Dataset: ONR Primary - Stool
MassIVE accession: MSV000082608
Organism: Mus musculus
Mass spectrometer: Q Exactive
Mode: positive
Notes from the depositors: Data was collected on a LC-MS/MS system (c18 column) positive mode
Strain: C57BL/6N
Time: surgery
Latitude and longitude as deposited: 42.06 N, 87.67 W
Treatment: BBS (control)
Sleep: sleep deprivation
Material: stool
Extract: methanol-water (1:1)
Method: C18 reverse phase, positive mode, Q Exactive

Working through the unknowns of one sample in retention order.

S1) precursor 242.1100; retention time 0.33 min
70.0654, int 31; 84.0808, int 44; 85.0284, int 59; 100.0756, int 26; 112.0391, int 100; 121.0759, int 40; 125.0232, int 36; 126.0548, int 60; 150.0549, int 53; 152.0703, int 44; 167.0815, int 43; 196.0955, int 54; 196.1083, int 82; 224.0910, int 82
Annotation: Low-mass fragments fit 167.0815 C8H11N2O2+, 100.0756 C5H10NO+, 85.0284 C4H5O2+, 84.0808 C5H10N+, 70.0654 C4H8N+. Commonly read as 84.0808 (lysine or pipecolate immonium), 70.0654 (proline immonium), though other structures fit.

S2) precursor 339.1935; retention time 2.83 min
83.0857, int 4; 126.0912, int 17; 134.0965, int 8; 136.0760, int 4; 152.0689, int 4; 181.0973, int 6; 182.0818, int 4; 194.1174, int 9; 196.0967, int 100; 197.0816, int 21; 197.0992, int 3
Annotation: Low-mass fragments fit 134.0965 C9H12N+, 126.0912 C7H12NO+.

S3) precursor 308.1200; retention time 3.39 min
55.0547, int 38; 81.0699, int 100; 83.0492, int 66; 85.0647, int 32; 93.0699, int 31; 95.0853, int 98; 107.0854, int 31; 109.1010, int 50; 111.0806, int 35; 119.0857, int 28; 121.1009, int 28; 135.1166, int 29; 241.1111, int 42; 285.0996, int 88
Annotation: Low-mass fragments fit 111.0806 C7H11O+, 107.0854 C8H11+, 95.0853 C7H11+, 93.0699 C7H9+, 85.0647 C5H9O+, 83.0492 C5H7O+, 81.0699 C6H9+, 55.0547 C4H7+.

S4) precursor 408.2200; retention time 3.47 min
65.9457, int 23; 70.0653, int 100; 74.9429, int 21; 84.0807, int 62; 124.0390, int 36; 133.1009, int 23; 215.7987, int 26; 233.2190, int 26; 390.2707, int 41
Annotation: Low-mass fragments fit 133.1009 C10H13+, 124.0390 C6H6NO2+, 84.0807 C5H10N+, 70.0653 C4H8N+. Commonly read as 84.0807 (lysine or pipecolate immonium), 70.0653 (proline immonium), though other structures fit.

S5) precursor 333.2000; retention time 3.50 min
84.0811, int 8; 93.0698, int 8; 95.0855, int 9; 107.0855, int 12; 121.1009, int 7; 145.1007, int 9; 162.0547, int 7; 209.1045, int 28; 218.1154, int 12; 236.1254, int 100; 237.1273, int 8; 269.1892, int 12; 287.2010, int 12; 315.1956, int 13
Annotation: Low-mass fragments fit 145.1007 C11H13+, 121.1009 C9H13+, 107.0855 C8H11+, 95.0855 C7H11+, 93.0698 C7H9+, 84.0811 C5H10N+.

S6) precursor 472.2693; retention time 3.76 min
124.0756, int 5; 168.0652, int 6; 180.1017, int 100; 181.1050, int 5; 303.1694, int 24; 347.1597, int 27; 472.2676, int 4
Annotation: Low-mass fragments fit 168.0652 C8H10NO3+, 124.0756 C7H10NO+.

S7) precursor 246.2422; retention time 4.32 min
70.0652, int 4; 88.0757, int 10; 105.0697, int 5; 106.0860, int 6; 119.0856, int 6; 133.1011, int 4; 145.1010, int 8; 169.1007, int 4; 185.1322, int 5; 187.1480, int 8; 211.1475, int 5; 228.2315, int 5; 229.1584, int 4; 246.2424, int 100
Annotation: Tentative composition C14H32NO2+.

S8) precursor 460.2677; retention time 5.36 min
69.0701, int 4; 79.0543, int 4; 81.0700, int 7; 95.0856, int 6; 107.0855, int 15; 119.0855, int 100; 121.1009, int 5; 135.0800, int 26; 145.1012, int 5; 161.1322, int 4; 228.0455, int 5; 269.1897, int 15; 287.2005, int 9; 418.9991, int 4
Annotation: Tentative composition C26H38NO6+. (p = 0.72).
Peaks:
79.0543 = C6H7+
81.0700 = C6H9+
95.0856 = C7H11+
107.0855 = C8H11+
119.0855 = C9H11+
121.1009 = C9H13+
135.0800 = C9H11O+
145.1012 = C11H13+
269.1897 = C19H25O+
287.2005 = C19H27O2+

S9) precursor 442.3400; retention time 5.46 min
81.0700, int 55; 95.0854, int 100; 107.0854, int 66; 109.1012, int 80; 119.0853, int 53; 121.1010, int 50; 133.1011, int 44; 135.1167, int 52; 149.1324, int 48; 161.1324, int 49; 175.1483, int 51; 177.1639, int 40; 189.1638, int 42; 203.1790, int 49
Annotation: Tentative composition C29H45O3+. What was isolated is the M+1 isotope of that ion. (p = 0.82)

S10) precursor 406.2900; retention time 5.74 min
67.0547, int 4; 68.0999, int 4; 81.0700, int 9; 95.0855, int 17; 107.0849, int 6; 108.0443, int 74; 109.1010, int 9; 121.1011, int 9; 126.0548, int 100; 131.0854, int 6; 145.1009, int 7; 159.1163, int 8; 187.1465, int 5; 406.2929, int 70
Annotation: Formula candidates: C19H40N3O6+ (88% of fragment height). Low-mass fragments fit 159.1163 C12H15+, 145.1009 C11H13+, 131.0854 C10H11+, 126.0548 C6H8NO2+, 121.1011 C9H13+, 109.1010 C8H13+, 108.0443 C6H6NO+, 107.0849 C8H11+, 95.0855 C7H11+, 81.0700 C6H9+.

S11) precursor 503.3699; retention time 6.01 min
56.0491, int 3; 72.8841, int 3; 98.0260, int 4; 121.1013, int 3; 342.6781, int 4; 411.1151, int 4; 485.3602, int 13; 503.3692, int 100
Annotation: Neutral losses: H2O to 485.3602. Low-mass fragments fit 121.1013 C9H13+, 56.0491 C3H6N+.

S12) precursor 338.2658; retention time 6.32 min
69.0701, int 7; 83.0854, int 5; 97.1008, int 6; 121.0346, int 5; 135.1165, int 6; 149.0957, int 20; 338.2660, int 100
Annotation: Likely formula C18H37NO3 ([M+Na]+, ion C18H37NNaO3+). Class: Fatty Acyls. Another ion of the same compound would help confirm this. (p = 0.83).
Peaks:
69.0701 = C5H9+
83.0854 = C6H11+
97.1008 = C7H13+
135.1165 = C10H15+
149.0957 = C10H13O+
338.2660 = precursor

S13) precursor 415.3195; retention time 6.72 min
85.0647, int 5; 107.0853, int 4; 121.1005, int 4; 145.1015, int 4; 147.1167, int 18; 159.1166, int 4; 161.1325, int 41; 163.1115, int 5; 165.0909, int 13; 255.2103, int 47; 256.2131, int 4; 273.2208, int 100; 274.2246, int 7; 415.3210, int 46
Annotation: Likely formula C27H42O3 ([M+H]+, ion C27H43O3+). (p = 0.77).
Chance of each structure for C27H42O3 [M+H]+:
CC1COC23OC4CC5C6CCC7CC(O)CCC7(C)C6CCC5(C)C4C2(C)C3C1, p=0.08
CC1C=CC2(OC1)OC1CC3C4CCC5CC(O)CCC5(C)C4CCC3(C)C1C2C (in silico), p=0.07
not listed, p=0.85
Peaks:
85.0647 = C5H9O+
121.1005 = C9H13+
147.1167 = C11H15+
161.1325 = C12H17+
163.1115 = C11H15O+
165.0909 = C10H13O2+
255.2103 = C19H27+
273.2208 = C19H29O+
415.3210 = precursor

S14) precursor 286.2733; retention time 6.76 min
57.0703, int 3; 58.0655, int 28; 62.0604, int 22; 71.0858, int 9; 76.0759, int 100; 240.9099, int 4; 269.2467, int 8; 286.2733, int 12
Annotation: Tentatively N-(2-hydroxypropyl)tetradecanamide, CCCCCCCCCCCCCC(=O)NCC(C)O or a related isomer (C17H35NO2, [M+H]+). Class: Fatty Acyls. (p = 0.57).
Chance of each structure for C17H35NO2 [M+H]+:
N-(2-hydroxypropyl)tetradecanamide, CCCCCCCCCCCCCC(=O)NCC(C)O, p=0.57
not listed, p=0.43
Peaks:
58.0655 = C3H8N+
62.0604 = C2H8NO+
71.0858 = C5H11+
76.0759 = C3H10NO+
269.2467 = C17H33O2+ (loss of NH3)
286.2733 = precursor

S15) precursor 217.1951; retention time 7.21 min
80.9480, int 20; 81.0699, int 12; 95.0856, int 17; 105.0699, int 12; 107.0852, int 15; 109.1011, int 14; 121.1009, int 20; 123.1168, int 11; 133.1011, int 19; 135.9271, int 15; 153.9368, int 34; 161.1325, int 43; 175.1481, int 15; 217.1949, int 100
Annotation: Tentative composition C16H25+. (p = 0.66).
Peaks:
81.0699 = C6H9+
95.0856 = C7H11+
105.0699 = C8H9+
107.0852 = C8H11+
109.1011 = C8H13+
121.1009 = C9H13+ (loss of C7H12)
123.1168 = C9H15+ (loss of C7H10)
133.1011 = C10H13+ (loss of C6H12)
161.1325 = C12H17+ (loss of C4H8)
175.1481 = C13H19+ (loss of C3H6)
217.1949 = precursor

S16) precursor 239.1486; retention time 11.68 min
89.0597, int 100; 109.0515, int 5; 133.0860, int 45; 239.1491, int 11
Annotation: Tentatively pentaethylene glycol, OCCOCCOCCOCCOCCO (C10H22O6, [M+H]+). (p = 0.58).
Chance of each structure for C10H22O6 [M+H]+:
pentaethylene glycol, OCCOCCOCCOCCOCCO, p=0.58
not listed, p=0.42
Peaks:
89.0597 = C4H9O2+
133.0860 = C6H13O3+
239.1491 = precursor

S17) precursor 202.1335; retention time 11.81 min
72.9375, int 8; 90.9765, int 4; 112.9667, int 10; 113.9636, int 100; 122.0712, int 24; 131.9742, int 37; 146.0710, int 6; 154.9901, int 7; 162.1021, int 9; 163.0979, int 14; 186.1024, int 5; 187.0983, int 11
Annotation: Tentative composition C12H16N3+. Another ion of the same compound would help confirm this. Some main peaks are unassigned, so the spectrum may be mixed.

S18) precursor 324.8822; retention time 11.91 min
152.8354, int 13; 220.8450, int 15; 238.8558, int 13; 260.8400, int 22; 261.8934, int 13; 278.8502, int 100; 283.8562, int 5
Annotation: Reads as inorganic or metal-containing ion. (p = 0.80)
